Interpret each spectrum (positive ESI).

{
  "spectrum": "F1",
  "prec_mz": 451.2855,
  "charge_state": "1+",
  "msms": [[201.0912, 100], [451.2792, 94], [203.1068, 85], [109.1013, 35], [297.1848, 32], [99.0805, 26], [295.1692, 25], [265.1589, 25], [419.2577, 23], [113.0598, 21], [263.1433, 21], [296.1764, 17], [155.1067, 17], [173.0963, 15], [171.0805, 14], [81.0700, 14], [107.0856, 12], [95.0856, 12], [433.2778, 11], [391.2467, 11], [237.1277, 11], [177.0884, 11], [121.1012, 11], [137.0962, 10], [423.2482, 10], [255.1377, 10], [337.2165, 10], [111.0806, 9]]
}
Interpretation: Formula candidates: C29H39O4+, score 0.72. If C29H39O4+: fragments: 419.2577 C28H35O3+, 337.2165 C23H29O2+, 297.1848 C20H25O2+, 295.1692 C20H23O2+, 265.1589 C19H21O+, 263.1433 C19H19O+, 255.1377 C17H19O2+, 237.1277 C17H17O+, 203.1068 C13H15O2+, 201.0912 C13H13O2+, 173.0963 C12H13O+, 171.0805 C12H11O+, 155.1067 C9H15O2+, 137.0962 C9H13O+, 113.0598 C6H9O2+, 111.0806 C7H11O+, 109.1013 C8H13+, 107.0856 C8H11+, 99.0805 C6H11O+, 95.0856 C7H11+, 81.0700 C6H9+. RT 6.3 min.

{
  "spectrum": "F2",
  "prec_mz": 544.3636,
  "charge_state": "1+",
  "msms": [[134.0448, 100, "C4H8NO4+"], [88.0393, 29, "C3H6NO2+"], [116.0342, 19, "C4H6NO3+"], [74.0237, 13, "C2H4NO2+"], [69.0700, 12, "C5H9+"], [83.0855, 4, "C6H11+"], [269.1901, 3], [57.0702, 2], [119.0856, 2], [411.3269, 2], [393.3152, 2], [482.2177, 2], [95.0856, 2], [81.0700, 2], [485.2095, 2], [135.0486, 2], [109.1014, 2], [155.0855, 1], [251.1793, 1], [125.1329, 1], [93.0700, 1], [91.0543, 1], [121.1015, 1], [107.0857, 1], [175.1119, 1], [544.3639, 1, "C32H50NO6+ (precursor)"], [145.1010, 1], [223.1477, 1]]
}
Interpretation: Tentative composition C32H50NO6+. A better scan would help confirm this. Confidence 0.61. RT 6.3 min.

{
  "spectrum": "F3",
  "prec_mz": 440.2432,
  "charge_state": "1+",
  "msms": [[440.2427, 100, "C26H34NO5+ (precursor)"], [149.1326, 35, "C11H17+"], [327.1590, 15, "C20H23O4+"], [81.0700, 13, "C6H9+"], [275.1643, 11, "C17H23O3+"], [107.0856, 8, "C8H11+"], [93.0700, 8, "C7H9+"], [69.0701, 6, "C5H9+"], [290.1022, 5, "C15H16NO5+"], [264.1233, 5, "C14H18NO4+"], [71.0857, 4, "C5H11+"], [287.1645, 4, "C18H23O3+"], [95.0856, 4, "C7H11+"], [121.1012, 4], [67.0544, 4, "C5H7+"], [83.0856, 4, "C6H11+"], [423.2917, 3], [173.0963, 3, "C12H13O+"], [123.1169, 3, "C9H15+"], [135.1169, 3, "C10H15+"], [79.0543, 3, "C6H7+"], [165.0548, 3, "C9H9O3+"], [262.1074, 3, "C14H16NO4+"], [150.1359, 3], [109.1013, 2, "C8H13+"], [177.0889, 2], [421.2704, 2], [328.1609, 2]]
}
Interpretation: Tentative composition C26H34NO5+. Confidence 0.65. RT 6.3 min.

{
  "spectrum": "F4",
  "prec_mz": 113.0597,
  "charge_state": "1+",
  "msms": [[113.0597, 100, "C6H9O2+ (precursor)"], [69.0336, 65, "C4H5O+"], [96.0808, 6], [68.0496, 5], [70.0289, 5], [79.0543, 5], [69.0700, 5, "C5H9+"], [96.0081, 3], [67.0544, 3], [70.0369, 2], [53.0026, 2], [97.0649, 2], [84.0445, 2], [95.0491, 2], [70.0653, 2], [71.0494, 1], [95.0857, 1], [95.0126, 1], [86.0601, 1], [72.0808, 1], [56.0498, 1], [97.0284, 1], [86.0965, 1], [96.0445, 1], [72.9371, 1]]
}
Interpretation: [M+H-H2O]+ of C6H10O3; best candidate, uncertain: (Hydroxyethyl)methacrylate, C=C(C)C(=O)OCCO. Confidence 0.67. RT 6.2 min.
Possible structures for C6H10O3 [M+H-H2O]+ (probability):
- (Hydroxyethyl)methacrylate, C=C(C)C(=O)OCCO 0.67
- something else 0.33

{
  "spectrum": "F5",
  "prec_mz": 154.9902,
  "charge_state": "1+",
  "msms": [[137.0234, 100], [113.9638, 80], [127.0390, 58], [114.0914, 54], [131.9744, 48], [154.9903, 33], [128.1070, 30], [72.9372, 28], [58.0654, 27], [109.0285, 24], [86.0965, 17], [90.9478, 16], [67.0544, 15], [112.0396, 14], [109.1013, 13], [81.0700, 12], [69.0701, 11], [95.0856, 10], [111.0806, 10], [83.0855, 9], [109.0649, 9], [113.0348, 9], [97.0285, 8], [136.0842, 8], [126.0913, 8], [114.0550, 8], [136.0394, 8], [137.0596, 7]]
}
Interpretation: Probably not a sample metabolite as such: iron adduct ion, FeC4H7N2O+. A better scan would help confirm this. Confidence 0.91. RT 6.3 min.

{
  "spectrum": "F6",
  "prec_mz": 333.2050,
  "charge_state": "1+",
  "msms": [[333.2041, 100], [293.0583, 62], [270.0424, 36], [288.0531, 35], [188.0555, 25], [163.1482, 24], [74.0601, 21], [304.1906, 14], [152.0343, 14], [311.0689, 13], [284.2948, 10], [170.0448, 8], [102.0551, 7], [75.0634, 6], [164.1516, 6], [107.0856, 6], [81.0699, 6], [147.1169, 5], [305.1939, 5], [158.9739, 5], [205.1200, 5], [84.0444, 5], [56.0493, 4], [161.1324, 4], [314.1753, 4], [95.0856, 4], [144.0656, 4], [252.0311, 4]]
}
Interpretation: Tentative composition C18H30NaO4+. A better scan would help confirm this. Much of the strong signal is not assigned to this ion. RT 6.3 min.

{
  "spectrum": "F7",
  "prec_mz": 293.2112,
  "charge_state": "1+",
  "msms": [[293.2112, 100, "C18H29O3+ (precursor)"], [257.0808, 12], [151.1118, 5, "C10H15O+"], [275.0915, 3], [229.0859, 3], [275.2008, 2, "C18H27O2+"], [165.1275, 2, "C11H17O+"], [137.0598, 2, "C8H9O2+"], [95.0492, 2, "C6H7O+"], [81.0699, 2, "C6H9+"], [109.0649, 2, "C7H9O+"], [71.0856, 2, "C5H11+"], [95.0856, 2, "C7H11+"], [99.0805, 1, "C6H11O+"], [93.0699, 1, "C7H9+"], [258.0844, 1], [86.0601, 1], [67.0544, 1, "C5H7+"], [107.0856, 1, "C8H11+"], [83.0856, 1, "C6H11+"], [57.0702, 1, "C4H9+"], [239.0699, 1], [177.1276, 1, "C12H17O+"], [69.0700, 1, "C5H9+"], [105.0699, 1, "C8H9+"], [121.1011, 1], [133.1014, 1, "C10H13+"], [91.0542, 1, "C7H7+"]]
}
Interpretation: Composition C18H29O3+; not identified further. Confidence 0.98. RT 6.2 min.

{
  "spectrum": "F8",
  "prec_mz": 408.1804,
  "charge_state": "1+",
  "msms": [[408.1804, 100, "C24H26NO5+ (precursor)"], [190.0499, 90, "C10H8NO3+"], [172.0392, 58, "C10H6NO2+"], [120.0444, 26, "C7H6NO+"], [219.1380, 10, "C14H19O2+"], [191.0533, 6], [149.1325, 4, "C11H17+"], [349.2527, 4], [173.0427, 4], [154.0497, 3], [81.0699, 2], [267.1740, 2], [95.0856, 2], [201.1274, 2], [210.1125, 2], [173.1325, 2], [107.0855, 1], [135.1167, 1], [353.1263, 1], [191.1429, 1], [93.0700, 1], [69.0701, 1], [147.1168, 1], [239.1432, 1], [121.1011, 1], [121.0478, 1], [83.0856, 1], [71.0855, 1]]
}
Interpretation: Tentative composition C24H26NO5+. Confidence 0.76. RT 6.3 min.

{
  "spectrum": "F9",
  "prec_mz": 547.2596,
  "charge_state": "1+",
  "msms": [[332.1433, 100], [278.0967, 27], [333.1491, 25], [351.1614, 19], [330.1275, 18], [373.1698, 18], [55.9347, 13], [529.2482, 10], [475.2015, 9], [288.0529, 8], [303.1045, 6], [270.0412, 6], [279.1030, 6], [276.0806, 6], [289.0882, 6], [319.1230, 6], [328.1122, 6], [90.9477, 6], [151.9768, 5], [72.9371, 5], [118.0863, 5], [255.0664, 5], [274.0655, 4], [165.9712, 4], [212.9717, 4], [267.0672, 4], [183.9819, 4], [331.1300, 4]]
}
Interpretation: Formula candidates: C35H35N2O4+, score 0.85. Top candidate: [M+H]+ of C35H34N2O4. If C35H35N2O4+: main product ions: 529.2482 C35H33N2O3+, 475.2015 C31H27N2O3+, 373.1698 C27H21N2+, 332.1433 C25H18N+, 330.1275 C25H16N+, 328.1122 C25H14N+, 319.1230 C23H15N2+, 278.0967 C21H12N+, 118.0863 C5H12NO2+. RT 6.3 min.

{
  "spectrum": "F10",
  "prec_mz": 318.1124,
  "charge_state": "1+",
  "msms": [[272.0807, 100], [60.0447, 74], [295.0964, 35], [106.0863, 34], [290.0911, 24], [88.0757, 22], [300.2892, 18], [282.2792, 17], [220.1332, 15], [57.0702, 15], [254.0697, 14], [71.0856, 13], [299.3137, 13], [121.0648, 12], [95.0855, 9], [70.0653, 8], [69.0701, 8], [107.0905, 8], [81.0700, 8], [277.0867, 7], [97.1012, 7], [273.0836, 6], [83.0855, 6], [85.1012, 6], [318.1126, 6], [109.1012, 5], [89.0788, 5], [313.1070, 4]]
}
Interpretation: By mass alone: 121.0648 C8H9O+, 109.1012 C8H13+, 106.0863 C4H12NO2+, 97.1012 C7H13+, 95.0855 C7H11+, 88.0757 C4H10NO+, 85.1012 C6H13+, 83.0855 C6H11+, 81.0700 C6H9+, 71.0856 C5H11+, 70.0653 C4H8N+, 69.0701 C5H9+, 60.0447 C2H6NO+, 57.0702 C4H9+. RT 6.2 min.

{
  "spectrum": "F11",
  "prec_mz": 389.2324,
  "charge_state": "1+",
  "msms": [[109.1013, 100, "C8H13+"], [329.2111, 75, "C21H29O3+"], [311.2006, 21, "C21H27O2+"], [147.1169, 18, "C11H15+"], [189.1639, 16, "C14H21+"], [141.0547, 16, "C7H9O3+"], [247.1328, 16, "C15H19O3+"], [145.1012, 13, "C11H13+"], [123.0441, 13, "C7H7O2+"], [187.1482, 13, "C14H19+"], [95.0492, 12, "C6H7O+"], [119.0856, 12, "C9H11+"], [330.2145, 12], [107.0856, 11, "C8H11+"], [133.1013, 11, "C10H13+"], [293.1902, 10, "C21H25O+"], [273.1487, 9, "C17H21O3+"], [221.1172, 9, "C13H17O3+"], [67.0544, 9, "C5H7+"], [105.0699, 8, "C8H9+"], [159.1169, 8, "C12H15+"], [201.1639, 7, "C15H21+"], [81.0699, 6, "C6H9+"], [95.0856, 5, "C7H11+"], [255.1381, 5, "C17H19O2+"], [229.1224, 5, "C15H17O2+"], [110.1045, 5], [203.1066, 4, "C13H15O2+"]]
}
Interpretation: Likely formula C23H32O5 ([M+H]+, ion C23H33O5+). Likely class: Prenol lipids. Confidence 0.89. RT 6.3 min.
Possible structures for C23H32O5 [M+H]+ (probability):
- Tricycloalternarene b, CC(=O)OCC(C)=CCCC(C)C1=CCC2(C)OC3=C(CC12)C(=O)C(O)CC3 0.11
- CC(=O)OC(C)(C)C=CCC(C)C1=CCC2(C)OC3=C(CC12)C(=O)C(O)CC3 (in silico) 0.04
- CC(=O)OCC(C)=CCCC(C)C1=CCC2(C)OC3=C(CC12)C(=O)CCC3O (in silico) 0.04
- something else 0.81

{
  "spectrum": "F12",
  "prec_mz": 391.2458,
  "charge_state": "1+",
  "msms": [[391.2456, 100, "C21H36NaO5+ (precursor)"], [149.0234, 26, "C8H5O3+"], [71.0856, 4, "C5H11+"], [336.0044, 3], [167.0340, 3, "C8H7O4+"], [57.0702, 3, "C4H9+"], [345.0168, 2], [350.0559, 2], [177.0884, 1, "C9H14NaO2+"], [150.0268, 1], [207.0993, 1, "C10H16NaO3+"], [278.9829, 1], [317.2085, 1], [132.0658, 1], [374.0569, 1], [145.0972, 1], [131.0856, 1], [293.9941, 1], [107.0856, 1], [69.0700, 1], [123.0554, 1], [322.0610, 1], [224.1285, 1], [287.1644, 1], [86.0600, 1], [180.1021, 1], [81.0700, 1], [334.9943, 1]]
}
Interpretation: Tentative composition C21H36NaO5+. A better scan would help confirm this. Confidence 0.81. RT 6.2 min.

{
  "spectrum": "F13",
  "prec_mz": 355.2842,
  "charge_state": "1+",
  "msms": [[95.0856, 100, "C7H11+"], [81.0700, 94, "C6H9+"], [263.2371, 89, "C18H31O+"], [245.2265, 73, "C18H29+"], [109.1013, 68, "C8H13+"], [328.0717, 61], [337.2734, 61, "C21H37O3+"], [253.9987, 60], [67.0544, 59, "C5H7+"], [83.0856, 45, "C6H11+"], [121.1012, 44], [69.0700, 43, "C5H9+"], [123.1169, 40, "C9H15+"], [272.0092, 39], [97.1013, 37, "C7H13+"], [93.0700, 34, "C7H9+"], [355.2841, 31, "C21H39O4+ (precursor)"], [149.1327, 30, "C11H17+"], [133.1013, 30, "C10H13+"], [107.0856, 29, "C8H11+"], [161.1326, 28, "C12H17+"], [135.1168, 27, "C10H15+"], [147.1169, 25, "C11H15+"], [163.1483, 25, "C12H19+"], [55.0546, 23, "C4H7+"], [175.1484, 21, "C13H19+"], [137.1326, 20, "C10H17+"], [119.0855, 19, "C9H11+"]]
}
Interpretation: Likely formula C21H38O4 ([M+H]+, ion C21H39O4+). Confidence 0.96. RT 6.2 min.

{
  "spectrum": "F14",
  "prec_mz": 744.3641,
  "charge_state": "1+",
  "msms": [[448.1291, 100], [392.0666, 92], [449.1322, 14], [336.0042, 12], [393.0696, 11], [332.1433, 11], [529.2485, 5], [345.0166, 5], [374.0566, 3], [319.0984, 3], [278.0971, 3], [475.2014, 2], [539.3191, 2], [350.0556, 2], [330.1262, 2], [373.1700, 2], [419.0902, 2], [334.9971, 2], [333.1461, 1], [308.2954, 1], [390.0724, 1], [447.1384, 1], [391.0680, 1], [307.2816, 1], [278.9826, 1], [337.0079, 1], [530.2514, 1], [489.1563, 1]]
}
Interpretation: No annotation. RT 6.3 min.

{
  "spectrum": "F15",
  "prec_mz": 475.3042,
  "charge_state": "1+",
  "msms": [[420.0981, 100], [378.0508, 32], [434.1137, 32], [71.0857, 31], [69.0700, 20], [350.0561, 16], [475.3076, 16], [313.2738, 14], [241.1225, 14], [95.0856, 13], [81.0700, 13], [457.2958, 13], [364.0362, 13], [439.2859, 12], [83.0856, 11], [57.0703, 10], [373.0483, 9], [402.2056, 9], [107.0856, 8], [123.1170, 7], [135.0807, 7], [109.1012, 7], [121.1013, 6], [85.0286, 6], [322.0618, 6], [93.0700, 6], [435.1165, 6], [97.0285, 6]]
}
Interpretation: Composition C28H43O6+; not identified further. A better scan would help confirm this. Much of the strong signal is not assigned to this ion. RT 6.2 min.

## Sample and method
Sample origin: Alternaria
MS platform: Q Exactive
Preparation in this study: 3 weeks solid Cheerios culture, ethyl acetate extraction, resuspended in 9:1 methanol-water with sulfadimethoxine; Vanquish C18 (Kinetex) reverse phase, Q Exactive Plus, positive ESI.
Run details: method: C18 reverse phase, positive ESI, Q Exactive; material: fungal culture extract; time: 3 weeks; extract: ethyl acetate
Data set: Chemical and Genetic Fungal Diversity
Accession: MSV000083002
